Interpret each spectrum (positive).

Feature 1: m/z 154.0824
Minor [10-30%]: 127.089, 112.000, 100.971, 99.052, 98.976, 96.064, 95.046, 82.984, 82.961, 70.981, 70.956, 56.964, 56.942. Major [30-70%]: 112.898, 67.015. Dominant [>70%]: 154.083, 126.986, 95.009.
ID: Ion formula probably C6H13NNaO2+. Another ion of the same compound would help confirm this. Much of the strong signal is not assigned to this ion. RT 0.4 min.

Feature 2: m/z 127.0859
Trace [<10%]: 125.065, 117.054, 110.026, 99.095, 84.044 [C4H6NO+ (loss of C2H5N)], 82.995, 82.026, 55.056, 54.035 [C3H4N+ (loss of C3H7NO)]. Minor [10-30%]: 103.053, 83.076, 71.066, 58.030 [C2H4NO+ (loss of C4H7N)], 57.933, 56.940, 56.048 [C3H6N+ (loss of C3H5NO)]. Major [30-70%]: 82.063 [C5H8N+ (loss of CH3NO)]. Dominant [>70%]: 70.064 [C4H8N+ (loss of C2H3NO)].
ID: Likely formula C6H10N2O ([M+H]+, ion C6H11N2O+). This scan alone may not settle the call. (p = 0.71). RT 0.5 min.

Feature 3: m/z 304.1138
Trace [<10%]: 261.073 [C12H14NaO5+ (loss of C2H5N)], 212.011. Minor [10-30%]: 212.071 [C13H10NO2+ (loss of CH9NaO3)], 147.074. Major [30-70%]: 115.036 [C3H8NaO3+ (loss of C11H11NO2)]. Dominant [>70%]: 304.112 [C14H19NNaO5+ (precursor)].
ID: Ion formula probably C14H19NNaO5+. (p = 0.62). RT 1.0 min.

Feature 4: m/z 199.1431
Minor [10-30%]: 158.047, 156.086, 154.126, 153.137 [C9H17N2+ (loss of CH2O2)], 143.080 [C6H11N2O2+ (loss of C4H8)], 137.113, 126.059, 125.118, 114.128 [C7H16N+ (loss of C3H3NO2)], 107.086 [C8H11+ (loss of C2H8N2O2)], 70.064 [C4H8N+ (loss of C6H11NO2)], 69.070 [C5H9+ (loss of C5H10N2O2)], 69.050. Major [30-70%]: 124.112 [C8H14N+ (loss of C2H5NO2)], 80.048 [C5H6N+ (loss of C5H13NO2)]. Dominant [>70%]: 136.112 [C9H14N+ (loss of CH5NO2)], 86.060 [C4H8NO+ (loss of C6H11NO)], 68.050 [C4H6N+ (loss of C6H13NO2)].
ID: Ion formula probably C10H19N2O2+. May be an in-source fragment. (p = 0.83). RT 1.0 min.

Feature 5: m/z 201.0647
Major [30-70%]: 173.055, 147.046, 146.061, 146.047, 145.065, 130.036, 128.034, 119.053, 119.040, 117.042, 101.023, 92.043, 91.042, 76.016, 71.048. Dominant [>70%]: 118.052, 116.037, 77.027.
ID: Formula candidates: C11H9N2O2+ 0.94. If C11H9N2O2+: assigned ions: 146.061 C9H8NO+, 145.065 C10H9O+. RT 1.1 min.

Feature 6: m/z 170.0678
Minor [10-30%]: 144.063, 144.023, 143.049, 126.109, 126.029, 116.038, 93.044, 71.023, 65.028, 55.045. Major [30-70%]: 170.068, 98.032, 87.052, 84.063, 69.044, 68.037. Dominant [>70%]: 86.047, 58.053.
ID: Fragments with one fitting formula: 71.023 C2H3N2O+, 69.044 C3H5N2+. RT 1.1 min.

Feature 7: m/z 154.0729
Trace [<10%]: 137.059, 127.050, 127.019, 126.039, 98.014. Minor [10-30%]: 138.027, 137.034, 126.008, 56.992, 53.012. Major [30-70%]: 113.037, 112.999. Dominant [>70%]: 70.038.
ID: Ion formula probably C5H8N5O+. This scan alone may not settle the call. RT 1.3 min.

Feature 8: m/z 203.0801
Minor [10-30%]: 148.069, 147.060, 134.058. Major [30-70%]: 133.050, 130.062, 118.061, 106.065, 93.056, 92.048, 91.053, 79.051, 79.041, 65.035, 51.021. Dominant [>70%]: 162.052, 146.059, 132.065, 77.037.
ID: Fragments with one fitting formula: 132.065 C5H10NO3+, 106.065 C7H8N+. RT 1.4 min.

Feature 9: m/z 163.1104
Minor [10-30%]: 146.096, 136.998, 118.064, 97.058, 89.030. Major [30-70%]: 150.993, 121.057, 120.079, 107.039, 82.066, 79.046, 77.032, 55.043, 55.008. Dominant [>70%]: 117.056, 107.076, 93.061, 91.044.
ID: Unassigned. RT 1.5 min.

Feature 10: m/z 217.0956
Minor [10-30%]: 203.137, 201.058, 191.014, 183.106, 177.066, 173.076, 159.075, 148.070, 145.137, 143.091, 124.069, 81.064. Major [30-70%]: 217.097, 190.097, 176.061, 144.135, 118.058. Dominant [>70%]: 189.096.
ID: Ion formula probably C12H13N2O2+. This scan alone may not settle the call. Much of the strong signal is not assigned to this ion. RT 1.6 min.

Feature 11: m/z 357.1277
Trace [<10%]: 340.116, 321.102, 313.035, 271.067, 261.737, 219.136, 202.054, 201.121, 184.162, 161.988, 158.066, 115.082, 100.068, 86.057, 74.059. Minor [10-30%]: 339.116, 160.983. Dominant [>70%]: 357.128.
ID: Ion formula probably C18H22NaO6+. RT 1.6 min.

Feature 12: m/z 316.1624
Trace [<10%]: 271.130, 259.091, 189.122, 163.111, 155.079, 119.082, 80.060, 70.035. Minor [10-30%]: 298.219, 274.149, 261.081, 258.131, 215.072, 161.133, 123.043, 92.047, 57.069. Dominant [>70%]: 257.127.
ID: Fragments with one fitting formula: 57.069 C4H9+. RT 1.6 min.

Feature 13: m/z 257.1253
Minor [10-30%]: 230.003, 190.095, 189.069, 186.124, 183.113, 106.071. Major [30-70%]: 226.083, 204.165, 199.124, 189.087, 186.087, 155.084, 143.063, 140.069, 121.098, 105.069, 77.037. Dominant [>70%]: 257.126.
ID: Losses from the precursor: CH5N to 226.083. RT 1.6 min.

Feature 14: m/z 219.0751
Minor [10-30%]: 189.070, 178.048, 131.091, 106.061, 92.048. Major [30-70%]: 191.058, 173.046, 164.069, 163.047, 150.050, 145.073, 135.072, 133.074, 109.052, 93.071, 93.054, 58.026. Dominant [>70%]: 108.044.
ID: Formula candidates: C11H11N2O3+ 0.85. The first would be C11H10N2O3 as [M+H]+. If C11H11N2O3+: peaks explained: 178.048 C9H8NO3+, 164.069 C9H10NO2+, 133.074 C8H9N2+, 108.044 C6H6NO+, 93.071 C7H9+, 92.048 C6H6N+. Losses from the precursor: C3H2O3 to 133.074. RT 1.6 min.

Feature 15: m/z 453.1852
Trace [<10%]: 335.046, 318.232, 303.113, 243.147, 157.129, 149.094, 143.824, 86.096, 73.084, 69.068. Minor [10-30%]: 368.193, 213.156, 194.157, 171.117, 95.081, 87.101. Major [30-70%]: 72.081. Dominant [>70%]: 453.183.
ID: Fragments with one fitting formula: 171.117 C13H15+, 86.096 C5H12N+, 72.081 C4H10N+, 69.068 C5H9+. Commonly read as 86.096 (leucine or isoleucine immonium), though other structures fit. RT 1.7 min.

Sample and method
Species: Antarctic bacteria
Mass spectrometer: Agilent QTOF
Treatment: sodium nitroprusside (SNP)
Medium: CGA
Dataset: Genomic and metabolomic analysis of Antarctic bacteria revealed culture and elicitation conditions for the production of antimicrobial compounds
